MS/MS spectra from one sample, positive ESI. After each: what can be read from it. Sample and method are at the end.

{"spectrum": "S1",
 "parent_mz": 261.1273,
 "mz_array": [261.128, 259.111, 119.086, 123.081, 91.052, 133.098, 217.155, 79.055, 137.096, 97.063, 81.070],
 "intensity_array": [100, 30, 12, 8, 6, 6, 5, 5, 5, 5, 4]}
Composition C19H17O+; not identified further. This scan alone may not settle the call. tR 512 s.

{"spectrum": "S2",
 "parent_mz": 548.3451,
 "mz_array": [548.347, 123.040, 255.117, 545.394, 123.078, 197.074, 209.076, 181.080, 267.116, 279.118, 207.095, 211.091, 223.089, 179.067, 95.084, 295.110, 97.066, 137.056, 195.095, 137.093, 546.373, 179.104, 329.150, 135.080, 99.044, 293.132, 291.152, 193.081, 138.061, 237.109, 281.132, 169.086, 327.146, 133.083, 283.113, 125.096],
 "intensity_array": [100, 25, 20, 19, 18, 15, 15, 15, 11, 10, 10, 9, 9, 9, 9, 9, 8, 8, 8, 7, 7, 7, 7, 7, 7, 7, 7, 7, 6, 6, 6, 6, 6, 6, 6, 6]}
Low-mass fragments fit 97.066 C6H9O+. tR 496 s.

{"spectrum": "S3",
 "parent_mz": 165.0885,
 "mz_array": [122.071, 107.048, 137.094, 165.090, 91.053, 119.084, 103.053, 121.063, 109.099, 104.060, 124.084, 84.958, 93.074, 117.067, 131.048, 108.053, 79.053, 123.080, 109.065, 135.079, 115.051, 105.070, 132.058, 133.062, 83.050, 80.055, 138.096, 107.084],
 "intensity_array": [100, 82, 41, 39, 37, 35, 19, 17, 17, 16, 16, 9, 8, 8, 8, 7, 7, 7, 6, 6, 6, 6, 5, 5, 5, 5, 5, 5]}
Neutral losses: CO to 137.094, CH2O2 to 119.084. tR 465 s.

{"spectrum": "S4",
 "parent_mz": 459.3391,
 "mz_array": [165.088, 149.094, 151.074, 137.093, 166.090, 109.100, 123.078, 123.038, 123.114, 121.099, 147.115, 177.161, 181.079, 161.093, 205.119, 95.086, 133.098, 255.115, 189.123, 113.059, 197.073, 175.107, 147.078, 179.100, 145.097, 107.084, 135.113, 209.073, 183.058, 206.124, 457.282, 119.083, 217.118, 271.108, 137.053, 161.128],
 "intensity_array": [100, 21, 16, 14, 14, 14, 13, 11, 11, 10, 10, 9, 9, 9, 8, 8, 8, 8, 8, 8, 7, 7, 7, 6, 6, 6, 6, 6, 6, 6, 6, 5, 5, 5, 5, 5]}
Low-mass fragments fit 145.097 C6H13N2O2+, 95.086 C7H11+. tR 416 s.

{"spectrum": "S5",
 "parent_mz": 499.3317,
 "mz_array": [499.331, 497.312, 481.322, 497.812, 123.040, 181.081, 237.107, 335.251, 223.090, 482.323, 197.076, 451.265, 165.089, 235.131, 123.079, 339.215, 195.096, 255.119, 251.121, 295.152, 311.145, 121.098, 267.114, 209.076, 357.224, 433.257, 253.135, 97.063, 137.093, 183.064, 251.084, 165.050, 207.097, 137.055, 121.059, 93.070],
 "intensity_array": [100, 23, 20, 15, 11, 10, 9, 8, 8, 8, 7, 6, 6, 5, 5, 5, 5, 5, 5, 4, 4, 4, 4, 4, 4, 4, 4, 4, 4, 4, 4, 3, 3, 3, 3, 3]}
Neutral losses: H2O to 481.322. Low-mass fragments fit 93.070 C7H9+. tR 456 s.

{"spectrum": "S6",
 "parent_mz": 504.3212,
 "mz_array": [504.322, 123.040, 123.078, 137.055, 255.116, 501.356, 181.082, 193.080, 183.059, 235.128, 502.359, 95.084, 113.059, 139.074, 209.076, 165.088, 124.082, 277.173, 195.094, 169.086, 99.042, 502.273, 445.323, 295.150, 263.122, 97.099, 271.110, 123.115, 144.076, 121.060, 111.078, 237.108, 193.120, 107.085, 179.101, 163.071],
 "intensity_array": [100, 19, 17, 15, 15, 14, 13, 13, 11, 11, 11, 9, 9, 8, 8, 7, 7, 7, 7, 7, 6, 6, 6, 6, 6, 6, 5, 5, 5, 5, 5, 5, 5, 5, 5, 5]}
Low-mass fragments fit 107.085 C8H11+. tR 497 s.

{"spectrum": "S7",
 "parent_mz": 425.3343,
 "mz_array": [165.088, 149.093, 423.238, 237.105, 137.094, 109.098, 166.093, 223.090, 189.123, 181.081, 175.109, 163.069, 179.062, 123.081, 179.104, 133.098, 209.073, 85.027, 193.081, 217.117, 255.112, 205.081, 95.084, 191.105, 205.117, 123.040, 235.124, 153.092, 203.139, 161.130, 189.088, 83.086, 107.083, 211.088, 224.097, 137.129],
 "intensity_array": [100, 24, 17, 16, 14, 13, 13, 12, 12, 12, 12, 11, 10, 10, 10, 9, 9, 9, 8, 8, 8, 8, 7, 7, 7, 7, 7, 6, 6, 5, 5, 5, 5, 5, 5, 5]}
Low-mass fragments fit 83.086 C6H11+. tR 432 s.

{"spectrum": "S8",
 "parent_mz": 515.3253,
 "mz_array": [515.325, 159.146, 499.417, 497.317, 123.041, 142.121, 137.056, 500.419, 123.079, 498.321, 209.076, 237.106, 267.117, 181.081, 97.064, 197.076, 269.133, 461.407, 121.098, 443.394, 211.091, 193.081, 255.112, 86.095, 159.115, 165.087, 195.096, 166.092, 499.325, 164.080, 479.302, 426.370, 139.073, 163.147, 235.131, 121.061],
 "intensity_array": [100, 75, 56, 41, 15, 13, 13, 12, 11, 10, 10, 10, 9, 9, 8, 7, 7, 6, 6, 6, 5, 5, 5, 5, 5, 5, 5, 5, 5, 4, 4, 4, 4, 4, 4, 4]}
Neutral losses: H2O to 497.317. Low-mass fragments fit 86.095 C5H12N+. tR 421 s.

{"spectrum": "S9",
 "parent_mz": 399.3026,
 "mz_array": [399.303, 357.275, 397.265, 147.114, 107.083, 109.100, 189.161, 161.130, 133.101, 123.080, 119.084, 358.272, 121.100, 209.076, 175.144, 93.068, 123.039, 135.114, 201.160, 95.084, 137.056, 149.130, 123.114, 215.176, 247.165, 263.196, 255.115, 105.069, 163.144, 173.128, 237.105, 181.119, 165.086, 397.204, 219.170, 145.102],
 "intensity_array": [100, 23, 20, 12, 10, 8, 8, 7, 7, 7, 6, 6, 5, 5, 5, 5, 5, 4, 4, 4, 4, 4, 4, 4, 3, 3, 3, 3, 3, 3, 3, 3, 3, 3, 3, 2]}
Low-mass fragments fit 145.102 C11H13+, 133.101 C10H13+. tR 470 s.

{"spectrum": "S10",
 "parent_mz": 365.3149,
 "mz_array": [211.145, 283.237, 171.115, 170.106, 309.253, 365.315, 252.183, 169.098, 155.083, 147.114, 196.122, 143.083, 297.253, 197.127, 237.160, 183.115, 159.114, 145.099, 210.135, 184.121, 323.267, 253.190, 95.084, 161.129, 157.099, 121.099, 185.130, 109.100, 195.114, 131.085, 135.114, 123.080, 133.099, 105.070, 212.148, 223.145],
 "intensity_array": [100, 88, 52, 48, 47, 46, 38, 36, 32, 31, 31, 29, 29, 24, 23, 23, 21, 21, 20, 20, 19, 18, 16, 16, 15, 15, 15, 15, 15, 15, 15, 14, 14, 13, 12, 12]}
Neutral losses: C3H6 to 323.267, C4H8 to 309.253, C5H8 to 297.253. Low-mass fragments fit 105.070 C8H9+. tR 426 s.

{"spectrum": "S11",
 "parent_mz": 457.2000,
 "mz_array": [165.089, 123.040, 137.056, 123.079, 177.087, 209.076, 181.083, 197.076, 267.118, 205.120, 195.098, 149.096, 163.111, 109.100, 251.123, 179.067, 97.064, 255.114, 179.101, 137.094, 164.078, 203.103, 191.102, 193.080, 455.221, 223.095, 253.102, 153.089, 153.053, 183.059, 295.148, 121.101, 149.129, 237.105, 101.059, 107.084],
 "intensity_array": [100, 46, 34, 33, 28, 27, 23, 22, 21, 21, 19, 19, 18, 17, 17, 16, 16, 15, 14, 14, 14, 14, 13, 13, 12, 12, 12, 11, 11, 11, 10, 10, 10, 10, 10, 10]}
Neutral losses: C6H10O5 to 295.148. Low-mass fragments fit 121.101 C9H13+. tR 507 s.

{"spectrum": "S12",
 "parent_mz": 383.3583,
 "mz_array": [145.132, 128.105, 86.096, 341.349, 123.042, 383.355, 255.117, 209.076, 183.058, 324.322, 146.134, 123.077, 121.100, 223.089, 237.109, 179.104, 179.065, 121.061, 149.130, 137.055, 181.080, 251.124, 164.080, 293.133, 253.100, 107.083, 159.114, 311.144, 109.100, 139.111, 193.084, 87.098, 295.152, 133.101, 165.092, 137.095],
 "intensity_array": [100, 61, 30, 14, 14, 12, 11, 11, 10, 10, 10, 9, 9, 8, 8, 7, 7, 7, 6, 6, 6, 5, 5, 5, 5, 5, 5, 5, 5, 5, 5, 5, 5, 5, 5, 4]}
Neutral losses: C2H2O to 341.349. Low-mass fragments fit 86.096 C5H12N+. tR 486 s.

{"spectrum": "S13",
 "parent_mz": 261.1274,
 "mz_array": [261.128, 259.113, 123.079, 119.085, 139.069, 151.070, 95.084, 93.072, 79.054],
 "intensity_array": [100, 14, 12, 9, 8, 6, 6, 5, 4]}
Composition C19H17O+; not identified further. tR 482 s.

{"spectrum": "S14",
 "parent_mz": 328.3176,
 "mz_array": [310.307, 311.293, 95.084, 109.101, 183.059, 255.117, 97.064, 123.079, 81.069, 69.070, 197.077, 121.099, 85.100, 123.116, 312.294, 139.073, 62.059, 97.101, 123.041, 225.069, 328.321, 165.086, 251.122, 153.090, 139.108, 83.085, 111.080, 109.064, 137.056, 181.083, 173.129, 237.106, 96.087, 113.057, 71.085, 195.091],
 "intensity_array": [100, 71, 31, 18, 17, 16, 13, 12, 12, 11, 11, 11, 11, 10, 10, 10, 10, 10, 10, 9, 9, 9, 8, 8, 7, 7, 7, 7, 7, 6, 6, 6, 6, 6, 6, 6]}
Neutral losses: H2O to 310.307. Low-mass fragments fit 123.116 C9H15+, 109.101 C8H13+, 97.101 C7H13+, 85.100 C6H13+, 83.085 C6H11+, 71.085 C5H11+, 69.070 C5H9+, 62.059 C2H8NO+. tR 516 s.

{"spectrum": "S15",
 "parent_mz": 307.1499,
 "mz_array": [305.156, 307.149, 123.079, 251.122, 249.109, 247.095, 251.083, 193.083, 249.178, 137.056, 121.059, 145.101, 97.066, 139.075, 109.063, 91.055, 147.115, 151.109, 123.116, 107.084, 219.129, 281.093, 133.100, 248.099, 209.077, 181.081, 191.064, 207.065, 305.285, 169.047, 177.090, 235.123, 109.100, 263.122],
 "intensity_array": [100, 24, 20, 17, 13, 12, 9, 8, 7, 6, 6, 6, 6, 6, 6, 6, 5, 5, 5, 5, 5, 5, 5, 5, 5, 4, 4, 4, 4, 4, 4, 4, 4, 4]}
Low-mass fragments fit 97.066 C6H9O+, 91.055 C7H7+. tR 570 s.

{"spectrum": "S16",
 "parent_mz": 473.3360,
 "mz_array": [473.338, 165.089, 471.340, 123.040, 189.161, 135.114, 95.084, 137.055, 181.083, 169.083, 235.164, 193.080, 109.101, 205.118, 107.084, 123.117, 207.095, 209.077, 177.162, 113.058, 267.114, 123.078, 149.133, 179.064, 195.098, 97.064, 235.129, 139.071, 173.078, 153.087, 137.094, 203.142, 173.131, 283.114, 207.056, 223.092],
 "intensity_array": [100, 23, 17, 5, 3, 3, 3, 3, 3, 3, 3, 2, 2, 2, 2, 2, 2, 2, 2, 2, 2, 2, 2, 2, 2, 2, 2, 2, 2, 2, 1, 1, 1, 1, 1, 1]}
Low-mass fragments fit 149.133 C11H17+, 123.117 C9H15+, 109.101 C8H13+. tR 446 s.

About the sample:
Species: Homo sapiens
Instrument: maXis
Study design: Untargeted LC-MS/MS of human fecal swab extracts to test swab collection and wash extraction for a feeding study. Samples are fecal swabs, run with extraction blanks and standard mixes.
Preparation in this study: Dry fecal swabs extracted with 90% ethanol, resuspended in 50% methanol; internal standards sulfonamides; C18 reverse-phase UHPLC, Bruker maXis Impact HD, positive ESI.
Run details: method: C18 RP-UHPLC, positive ESI, Bruker maXis Impact HD; material: feces (swab extract); extract: 90% ethanol, resuspended in 50% methanol
Project: feeding study
MassIVE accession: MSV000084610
